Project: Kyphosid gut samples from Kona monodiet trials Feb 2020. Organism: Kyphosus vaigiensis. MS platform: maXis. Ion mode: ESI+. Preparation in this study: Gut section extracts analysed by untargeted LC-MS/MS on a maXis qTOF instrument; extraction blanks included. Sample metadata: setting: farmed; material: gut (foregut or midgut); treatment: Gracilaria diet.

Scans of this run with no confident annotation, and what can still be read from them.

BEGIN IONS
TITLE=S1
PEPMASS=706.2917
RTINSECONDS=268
166.0862 7 C9H12NO2+
344.1703 11 C16H26NO7+
384.1861 5 C20H26N5OS+
418.1456 10
420.2265 16 C17H34N5O5S+
462.2023 7
463.2127 10
464.2192 38
465.2187 14
466.2344 24
496.1879 11
497.2013 33
498.2113 6
583.2207 33 C29H35N4O7S+
584.2315 59
585.2346 26
586.2358 9
706.2878 100 C36H44N5O8S+ (precursor)
END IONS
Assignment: Best ion formula, uncertain: C36H44N5O8S+.
Ranked candidates for C36H43N5O8S [M+H]+: C=CC1=C(C)C(Cc2[nH]c(C=c3[nH]c(=CC4=NC(=O)C(C)=C4C(C)SCC(N)C(=O)O)c(C)c3CCC(=O)O)c(CCC(=O)O)c2C)NC1=O: 12% | C=CC1=C(C)C(CC2=NC(=Cc3[nH]c(CC4NC(=O)C(C)=C4C=CSCC(N)C(=O)O)c(C)c3CCC(=O)O)C(CCC(=O)O)=C2C)NC1=O (in silico): 3% | other: 85%

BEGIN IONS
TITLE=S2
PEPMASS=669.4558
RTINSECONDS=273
86.0956 8 C5H12N+
171.1120 19 C8H15N2O2+
181.0964 45 C9H13N2O2+
187.1442 9 C9H19N2O2+
199.1072 54 C9H15N2O3+
199.1809 11 C11H23N2O+
200.1121 6
215.1395 15 C10H19N2O3+
227.1766 6
245.1848 22
246.1911 7
294.1800 30 C13H22N6O2+•
312.1917 32 C15H26N3O4+
313.1933 9
346.2322 6
425.2746 11 C21H37N4O5+
443.2858 100 C21H39N4O6+
444.2884 25
END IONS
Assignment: Ion C33H61N6O8+, likely [M+H]+ of C33H60N6O8; structure open.

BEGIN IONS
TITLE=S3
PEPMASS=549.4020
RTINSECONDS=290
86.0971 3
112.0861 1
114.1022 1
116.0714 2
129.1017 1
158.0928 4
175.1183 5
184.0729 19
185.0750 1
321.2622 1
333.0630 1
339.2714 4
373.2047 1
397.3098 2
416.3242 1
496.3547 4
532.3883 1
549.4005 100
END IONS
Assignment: Small ions: 158.0928 C6H12N3O2+, 114.1022 C5H12N3+.

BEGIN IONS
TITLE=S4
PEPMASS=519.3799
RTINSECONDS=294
84.0813 11 C5H10N+
86.0969 1
129.1021 22 C6H13N2O+
130.0870 12 C6H12NO2+
131.0855 2 C10H11+
147.1133 29 C6H15N2O2+
148.1162 2
159.1174 2 C12H15+
173.1289 1
177.1281 1
209.1323 1
257.1852 1 C13H25N2O3+
319.2434 2
337.2488 1 C19H33N2O3+
501.3684 8 C30H49N2O4+
502.3652 3
516.2435 1
519.3810 100 C30H51N2O5+ (precursor)
END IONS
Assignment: Ion C30H51N2O5+, likely [M+H]+ of C30H50N2O5; structure open. Likely class: Steroids and steroid derivatives.
Ranked candidates for C30H50N2O5 [M+H]+: CC(CCC(=O)NC(CCCCN)C(=O)O)C1CCC2C3C(=O)CC4CC(O)CCC4(C)C3CCC12C (in silico): 11% | CC(CCC(=O)NC(CCCCN)C(=O)O)C12CCC3C4C(O)CC5CC(O)CCC5(C)C4CCC31C2: 3% | other: 86%

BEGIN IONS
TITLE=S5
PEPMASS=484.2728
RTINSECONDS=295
126.0221 100 C2H8NO3S+
171.1161 17 C13H15+
185.1317 12 C14H17+
199.1487 15 C15H19+
215.1437 13 C15H19O+
263.1808 27
271.2068 13
281.1889 17
281.2266 21 C21H29+
295.2451 16 C19H35S+
299.2363 48 C21H31O+
305.2276 29
323.2371 68 C23H31O+
324.2407 16
341.2471 43 C23H33O2+
342.2491 15
448.2511 14 C25H38NO4S+
466.2574 30
END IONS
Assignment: Ion C25H42NO6S+, likely [M+H]+ of C25H41NO6S; structure open. Likely class: Steroids and steroid derivatives.
Ranked candidates for C25H41NO6S [M+H]+: CC(CC(=O)NCCS(=O)(=O)O)C1CCC2C3C(O)CC4CC(=O)CCC4(C)C3CCC12C (in silico): 10% | CC12CCC3C(C(O)CC4CC(=O)CCC43C)C1CCC2CCCC(=O)NCCS(=O)(=O)O: 3% | CC(CC(=O)NCCS(=O)(=O)O)C1CCC2C3C=CC4CC(O)CCC4(C)C3CC(O)C12C (in silico): 3% | other: 84%

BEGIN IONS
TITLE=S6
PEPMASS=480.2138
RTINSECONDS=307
126.0221 5
135.0685 6
166.0860 5 C9H12NO2+
253.1358 5
271.1433 7 C16H19N2O2+
272.1525 5
285.1237 4 C16H17N2O3+
287.2263 5
299.1412 20 C20H17N3+•
330.1583 18 C18H22N2O4+•
331.1656 18 C18H23N2O4+
341.1482 5
357.1440 7 C19H21N2O5+
358.1526 100 C19H22N2O5+•
359.1579 89
360.1607 17
464.2818 7
480.2108 5 C26H30N3O6+ (precursor)
END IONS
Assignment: Ion C26H30N3O6+, likely [M+H]+ of C26H29N3O6; structure open. Likely class: Tetrapyrroles and derivatives.

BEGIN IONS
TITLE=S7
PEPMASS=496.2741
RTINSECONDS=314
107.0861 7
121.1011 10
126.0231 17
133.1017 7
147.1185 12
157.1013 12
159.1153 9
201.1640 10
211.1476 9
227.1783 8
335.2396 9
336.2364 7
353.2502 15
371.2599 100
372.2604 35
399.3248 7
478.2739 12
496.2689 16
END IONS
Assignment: Best ion formula, uncertain: C26H42NO6S+. A better scan would help confirm this.

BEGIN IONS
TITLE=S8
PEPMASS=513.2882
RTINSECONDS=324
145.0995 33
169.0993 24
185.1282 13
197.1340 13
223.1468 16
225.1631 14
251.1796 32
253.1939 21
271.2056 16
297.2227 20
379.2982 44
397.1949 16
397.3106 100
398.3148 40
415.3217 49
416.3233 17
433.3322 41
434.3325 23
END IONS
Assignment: Composition C27H45O7S+; not identified further. This ion alone may not settle the call.
